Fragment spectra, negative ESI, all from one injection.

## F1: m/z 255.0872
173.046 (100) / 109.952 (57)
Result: The ion is C12H15O6-. This scan alone may not settle the call. The spectrum may be mixed. Retention time: 19.1 min. Collision energy 30.

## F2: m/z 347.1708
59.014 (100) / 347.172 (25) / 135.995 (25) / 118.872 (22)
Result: Ion formula probably C16H27O8-. The spectrum may be mixed. Retention time: 19.0 min. Collision energy 30.

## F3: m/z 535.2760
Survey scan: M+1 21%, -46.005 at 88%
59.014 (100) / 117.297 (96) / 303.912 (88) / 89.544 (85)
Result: Ion formula probably C25H43O12-. This ion alone may not settle the call. Much of the strong signal is not assigned to this ion. Retention time: 19.0 min. Collision energy 30.

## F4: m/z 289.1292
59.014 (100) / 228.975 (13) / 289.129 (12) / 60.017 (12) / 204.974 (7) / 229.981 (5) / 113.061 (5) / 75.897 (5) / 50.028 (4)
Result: Ion formula probably C13H21O7-. This ion alone may not settle the call. The spectrum may be mixed. Retention time: 19.3 min. Collision energy 30.

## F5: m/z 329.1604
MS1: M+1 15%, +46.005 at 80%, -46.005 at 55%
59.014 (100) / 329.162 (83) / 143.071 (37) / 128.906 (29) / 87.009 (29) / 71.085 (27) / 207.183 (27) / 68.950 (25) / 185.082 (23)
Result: Ion formula probably C16H25O7-. This scan alone may not settle the call. Retention time: 19.0 min. Collision energy 30.

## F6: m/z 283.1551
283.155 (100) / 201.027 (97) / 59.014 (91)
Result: Ion formula probably C15H23O5-. This ion alone may not settle the call. The spectrum may be mixed. Retention time: 18.9 min. Collision energy 30.

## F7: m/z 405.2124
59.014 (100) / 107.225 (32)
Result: The ion is C19H33O9-. This ion alone may not settle the call. The spectrum may be mixed. Retention time: 19.2 min. Collision energy 30.

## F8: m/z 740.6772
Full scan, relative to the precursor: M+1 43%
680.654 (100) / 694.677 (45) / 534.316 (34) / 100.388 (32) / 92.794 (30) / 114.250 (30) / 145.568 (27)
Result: The ion is C45H90NO6-. Much of the strong signal is not assigned to this ion. Retention time: 19.4 min. Collision energy 30.

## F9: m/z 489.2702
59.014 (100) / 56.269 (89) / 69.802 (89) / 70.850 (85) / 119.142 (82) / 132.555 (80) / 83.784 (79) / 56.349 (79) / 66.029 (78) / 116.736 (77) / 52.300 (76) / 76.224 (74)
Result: Ion formula probably C24H41O10-. This scan alone may not settle the call. Much of the strong signal is not assigned to this ion. The spectrum may be mixed. Retention time: 19.5 min. Collision energy 30.

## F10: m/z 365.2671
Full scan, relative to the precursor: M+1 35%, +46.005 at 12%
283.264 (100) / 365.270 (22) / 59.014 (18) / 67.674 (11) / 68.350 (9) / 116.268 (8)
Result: Ion formula probably C20H38NaO4-. This ion alone may not settle the call. Retention time: 19.3 min. Collision energy 30.

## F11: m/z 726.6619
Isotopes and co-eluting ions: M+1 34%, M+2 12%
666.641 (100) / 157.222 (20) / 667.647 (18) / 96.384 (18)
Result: Losses from the precursor: C2H4O2 to 666.641. Likely formula C42H85NO4 ([M+CH3COO]-, ion C44H88NO6-). Class: Sphingolipids. Retention time: 19.0 min. Collision energy 30.

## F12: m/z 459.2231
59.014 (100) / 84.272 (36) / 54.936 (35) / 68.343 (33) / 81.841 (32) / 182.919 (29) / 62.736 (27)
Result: Ion formula probably C22H35O10-. This ion alone may not settle the call. Much of the strong signal is not assigned to this ion. The spectrum may be mixed. Retention time: 19.3 min. Collision energy 30.

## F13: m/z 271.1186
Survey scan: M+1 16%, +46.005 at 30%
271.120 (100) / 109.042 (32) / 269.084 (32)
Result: The ion is C13H19O6-. This scan alone may not settle the call. Retention time: 18.9 min. Collision energy 30.

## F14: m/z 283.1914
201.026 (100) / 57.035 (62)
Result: Ion formula probably C16H27O4-. This ion alone may not settle the call. The spectrum may be mixed. Retention time: 19.1 min. Collision energy 30.

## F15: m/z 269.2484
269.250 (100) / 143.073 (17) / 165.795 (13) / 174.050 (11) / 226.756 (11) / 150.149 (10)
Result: Ion formula probably C17H33O2-. Possibly formed in the source. The spectrum may be mixed. Retention time: 19.1 min. Collision energy 30.

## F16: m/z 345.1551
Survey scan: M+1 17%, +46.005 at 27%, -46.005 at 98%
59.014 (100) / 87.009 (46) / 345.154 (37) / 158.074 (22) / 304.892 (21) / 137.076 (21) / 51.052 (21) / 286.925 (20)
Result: Ion formula probably C16H25O8-. Retention time: 19.1 min. Collision energy 30.

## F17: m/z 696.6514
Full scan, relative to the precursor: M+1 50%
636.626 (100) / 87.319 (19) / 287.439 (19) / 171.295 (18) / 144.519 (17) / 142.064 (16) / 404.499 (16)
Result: The ion is C43H86NO5-. This scan alone may not settle the call. Retention time: 19.2 min. Collision energy 30.

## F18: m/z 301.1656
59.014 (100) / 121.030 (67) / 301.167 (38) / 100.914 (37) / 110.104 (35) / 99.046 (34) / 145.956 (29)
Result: The ion is C15H25O6-. This scan alone may not settle the call. The spectrum may be mixed. Retention time: 19.1 min. Collision energy 30.

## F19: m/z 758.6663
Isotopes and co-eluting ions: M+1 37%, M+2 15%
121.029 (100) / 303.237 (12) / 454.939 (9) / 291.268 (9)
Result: Ion formula probably C45H90NO7-. The selected precursor is its M+2 isotope peak. Retention time: 19.1 min. Collision energy 30.

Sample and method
Species: Caenorhabditis elegans
MS platform: Thermo Orbitrap ID-X Tribrid
Preparation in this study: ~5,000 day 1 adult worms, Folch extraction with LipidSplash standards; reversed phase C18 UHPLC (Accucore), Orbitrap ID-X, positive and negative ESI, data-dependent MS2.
Material: whole worms (day 1 adults)
Time: day 1 adult
Method: negative mode lipidomics, C18
Genotype: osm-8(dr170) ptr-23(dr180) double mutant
Medium: NGM plates with OP50, 51 mM NaCl
Data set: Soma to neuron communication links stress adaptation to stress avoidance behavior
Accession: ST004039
